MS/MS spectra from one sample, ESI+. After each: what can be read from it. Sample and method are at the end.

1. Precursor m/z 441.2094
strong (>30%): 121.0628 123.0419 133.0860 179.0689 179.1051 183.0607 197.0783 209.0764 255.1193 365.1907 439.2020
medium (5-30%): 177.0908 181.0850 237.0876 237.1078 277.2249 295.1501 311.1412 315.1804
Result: Neutral losses: C6H10O4 to 295.1501. Small ions: 133.0860 C6H13O3+. RT = 10.7 min

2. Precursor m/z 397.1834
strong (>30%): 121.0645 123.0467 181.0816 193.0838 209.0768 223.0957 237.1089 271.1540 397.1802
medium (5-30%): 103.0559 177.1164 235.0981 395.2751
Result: Ion formula C18H30NaO8+; adduct and structure open. A better scan would help confirm this. RT = 10.8 min

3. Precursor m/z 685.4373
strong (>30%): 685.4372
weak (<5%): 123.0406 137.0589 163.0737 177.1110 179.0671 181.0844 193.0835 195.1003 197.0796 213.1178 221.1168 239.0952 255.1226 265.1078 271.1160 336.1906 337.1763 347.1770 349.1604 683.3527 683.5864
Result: Ion formula probably C42H63NaO4P+. This ion alone may not settle the call. RT = 10.9 min

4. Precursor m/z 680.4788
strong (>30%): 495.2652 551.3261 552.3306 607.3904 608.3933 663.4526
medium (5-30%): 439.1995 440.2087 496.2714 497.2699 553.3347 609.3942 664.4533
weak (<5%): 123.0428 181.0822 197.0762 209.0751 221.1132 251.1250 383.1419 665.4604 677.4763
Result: Ion formula probably C42H67NO4P+. RT = 10.9 min

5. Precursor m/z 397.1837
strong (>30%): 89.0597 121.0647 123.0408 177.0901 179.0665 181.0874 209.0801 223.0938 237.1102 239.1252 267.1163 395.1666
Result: Ion formula probably C18H30NaO8+. RT = 11.3 min.
Peak formulas, by exact mass: 239.1252: C11H20NaO4+ | 237.1102: C11H18NaO4+ | 223.0938: C10H16NaO4+ | 209.0801: C11H13O4+ | 123.0408: C5H8NaO2+ | 121.0647: C8H9O+ | 89.0597: C4H9O2+

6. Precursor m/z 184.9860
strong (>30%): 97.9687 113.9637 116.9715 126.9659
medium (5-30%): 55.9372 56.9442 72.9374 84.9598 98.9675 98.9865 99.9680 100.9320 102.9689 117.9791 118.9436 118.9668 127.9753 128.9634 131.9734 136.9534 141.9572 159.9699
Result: Likely inorganic or metal-containing ion. RT = 12.2 min

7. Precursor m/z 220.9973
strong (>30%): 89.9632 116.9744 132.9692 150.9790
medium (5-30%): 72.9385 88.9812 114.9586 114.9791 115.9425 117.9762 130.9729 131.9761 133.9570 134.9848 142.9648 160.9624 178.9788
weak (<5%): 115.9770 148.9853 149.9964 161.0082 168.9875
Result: Likely inorganic or metal-containing ion. RT = 12.4 min

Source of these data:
Organism or sample type: Homo sapiens
MS platform: maXis
Material: urine
Treatment: storage in freezer for 3 months
Data set: Urine Storage Study 5.16.22
